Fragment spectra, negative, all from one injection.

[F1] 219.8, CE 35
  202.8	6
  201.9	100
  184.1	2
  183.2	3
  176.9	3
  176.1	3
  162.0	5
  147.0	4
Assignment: Likely inorganic or metal-containing ion. Confidence 0.65. The spectrum may be mixed. It comes off at 67.2 min.

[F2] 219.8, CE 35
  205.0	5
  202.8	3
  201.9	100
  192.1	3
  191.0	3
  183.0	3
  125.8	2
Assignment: Likely inorganic or metal-containing ion. Confidence 0.65. It comes off at 65.7 min.

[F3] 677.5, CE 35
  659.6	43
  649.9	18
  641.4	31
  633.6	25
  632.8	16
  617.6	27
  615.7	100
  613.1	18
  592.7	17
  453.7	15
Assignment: Likely inorganic or metal-containing ion. Confidence 0.65. It comes off at 102.2 min.

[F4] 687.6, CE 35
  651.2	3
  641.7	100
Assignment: Likely inorganic or metal-containing ion. Confidence 0.65. It comes off at 104.0 min.

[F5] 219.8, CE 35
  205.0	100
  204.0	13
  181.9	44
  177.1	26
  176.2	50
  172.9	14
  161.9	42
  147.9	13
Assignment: Likely inorganic or metal-containing ion. Confidence 0.65. It comes off at 69.0 min.

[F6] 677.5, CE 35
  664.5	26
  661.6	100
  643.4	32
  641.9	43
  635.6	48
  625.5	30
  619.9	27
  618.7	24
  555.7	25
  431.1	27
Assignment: Likely inorganic or metal-containing ion. Confidence 0.65. It comes off at 103.7 min.

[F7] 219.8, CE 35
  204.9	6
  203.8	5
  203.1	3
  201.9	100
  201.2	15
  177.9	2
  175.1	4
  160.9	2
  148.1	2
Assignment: Likely inorganic or metal-containing ion. Confidence 0.65. It comes off at 66.6 min.

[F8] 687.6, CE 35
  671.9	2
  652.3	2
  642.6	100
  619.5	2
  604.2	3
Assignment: Likely inorganic or metal-containing ion. Confidence 0.65. It comes off at 104.7 min.

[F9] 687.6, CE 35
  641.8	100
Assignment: Likely inorganic or metal-containing ion. Confidence 0.65. It comes off at 104.5 min.

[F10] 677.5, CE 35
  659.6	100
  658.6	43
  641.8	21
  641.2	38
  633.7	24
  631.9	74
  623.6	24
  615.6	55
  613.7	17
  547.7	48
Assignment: Likely inorganic or metal-containing ion. Confidence 0.65. It comes off at 103.6 min.

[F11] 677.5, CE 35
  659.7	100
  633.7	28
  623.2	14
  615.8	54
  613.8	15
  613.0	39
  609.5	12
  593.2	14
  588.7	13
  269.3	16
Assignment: Likely inorganic or metal-containing ion. Confidence 0.65. It comes off at 103.1 min.

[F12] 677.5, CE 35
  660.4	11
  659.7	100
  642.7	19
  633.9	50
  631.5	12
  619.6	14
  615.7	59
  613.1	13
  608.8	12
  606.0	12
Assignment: Likely inorganic or metal-containing ion. Confidence 0.65. It comes off at 104.4 min.

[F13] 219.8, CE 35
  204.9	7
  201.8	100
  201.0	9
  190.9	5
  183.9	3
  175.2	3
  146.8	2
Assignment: Likely inorganic or metal-containing ion. Confidence 0.65. It comes off at 69.5 min.

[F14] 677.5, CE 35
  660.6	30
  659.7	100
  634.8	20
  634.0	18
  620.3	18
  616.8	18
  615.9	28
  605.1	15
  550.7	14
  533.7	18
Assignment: Likely inorganic or metal-containing ion. Confidence 0.65. It comes off at 102.9 min.

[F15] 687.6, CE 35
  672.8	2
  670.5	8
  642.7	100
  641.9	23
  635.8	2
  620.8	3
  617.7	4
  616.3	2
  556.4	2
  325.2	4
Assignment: Likely inorganic or metal-containing ion. Confidence 0.65. It comes off at 104.6 min.

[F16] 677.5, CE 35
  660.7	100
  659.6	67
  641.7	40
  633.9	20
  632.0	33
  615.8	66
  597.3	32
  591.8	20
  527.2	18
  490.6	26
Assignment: Likely inorganic or metal-containing ion. Confidence 0.65. It comes off at 103.8 min.

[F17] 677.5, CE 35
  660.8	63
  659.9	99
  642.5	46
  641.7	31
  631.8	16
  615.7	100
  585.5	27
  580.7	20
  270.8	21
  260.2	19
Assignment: Likely inorganic or metal-containing ion. Confidence 0.65. It comes off at 102.9 min.

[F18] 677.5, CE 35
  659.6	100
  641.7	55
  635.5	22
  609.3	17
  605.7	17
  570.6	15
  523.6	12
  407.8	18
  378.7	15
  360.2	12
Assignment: Likely inorganic or metal-containing ion. Confidence 0.65. It comes off at 104.5 min.

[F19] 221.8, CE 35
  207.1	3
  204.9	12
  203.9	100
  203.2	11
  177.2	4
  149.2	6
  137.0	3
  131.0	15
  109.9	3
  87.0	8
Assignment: Likely inorganic or metal-containing ion. Confidence 0.65. It comes off at 65.2 min.

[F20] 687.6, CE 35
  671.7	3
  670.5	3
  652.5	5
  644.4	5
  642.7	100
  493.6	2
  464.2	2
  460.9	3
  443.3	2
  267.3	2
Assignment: Likely inorganic or metal-containing ion. Confidence 0.65. It comes off at 104.3 min.

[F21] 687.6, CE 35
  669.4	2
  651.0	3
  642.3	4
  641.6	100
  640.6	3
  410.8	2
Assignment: Likely inorganic or metal-containing ion. Confidence 0.65. It comes off at 103.5 min.

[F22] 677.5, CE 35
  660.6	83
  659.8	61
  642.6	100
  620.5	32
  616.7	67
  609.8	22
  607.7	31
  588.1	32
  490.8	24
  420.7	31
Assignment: Likely inorganic or metal-containing ion. Confidence 0.65. It comes off at 103.9 min.

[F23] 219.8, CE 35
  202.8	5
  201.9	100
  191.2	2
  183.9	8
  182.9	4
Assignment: Likely inorganic or metal-containing ion. Confidence 0.65. It comes off at 71.4 min.

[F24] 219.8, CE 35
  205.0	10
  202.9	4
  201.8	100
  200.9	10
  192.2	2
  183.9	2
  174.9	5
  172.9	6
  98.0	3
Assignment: Likely inorganic or metal-containing ion. Confidence 0.65. The spectrum may be mixed. It comes off at 65.2 min.

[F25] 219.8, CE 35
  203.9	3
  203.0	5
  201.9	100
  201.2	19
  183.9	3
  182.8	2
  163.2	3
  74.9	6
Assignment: Likely inorganic or metal-containing ion. Confidence 0.65. The spectrum may be mixed. It comes off at 68.9 min.

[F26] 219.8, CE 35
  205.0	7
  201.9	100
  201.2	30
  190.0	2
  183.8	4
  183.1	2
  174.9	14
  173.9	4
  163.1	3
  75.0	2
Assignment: Likely inorganic or metal-containing ion. Confidence 0.65. It comes off at 66.3 min.

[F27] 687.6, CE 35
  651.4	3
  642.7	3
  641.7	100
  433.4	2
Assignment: Likely inorganic or metal-containing ion. Confidence 0.65. It comes off at 103.6 min.

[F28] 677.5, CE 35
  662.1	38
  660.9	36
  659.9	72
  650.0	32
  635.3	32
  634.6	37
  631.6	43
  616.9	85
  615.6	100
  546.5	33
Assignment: Likely inorganic or metal-containing ion. Confidence 0.65. It comes off at 103.3 min.

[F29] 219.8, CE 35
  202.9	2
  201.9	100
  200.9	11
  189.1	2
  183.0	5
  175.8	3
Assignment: Likely inorganic or metal-containing ion. Confidence 0.65. It comes off at 65.8 min.

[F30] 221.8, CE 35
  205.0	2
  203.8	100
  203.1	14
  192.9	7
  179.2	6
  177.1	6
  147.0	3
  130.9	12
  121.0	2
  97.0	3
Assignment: Likely inorganic or metal-containing ion. Confidence 0.65. It comes off at 67.8 min.

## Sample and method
Listed for the study as a whole: food metagenome, blank sample
Mass spectrometer: LTQ-FT (Thermo Fisher Scientific)
Sample metadata: organism: food metagenome; food: Liquid milk
Dataset: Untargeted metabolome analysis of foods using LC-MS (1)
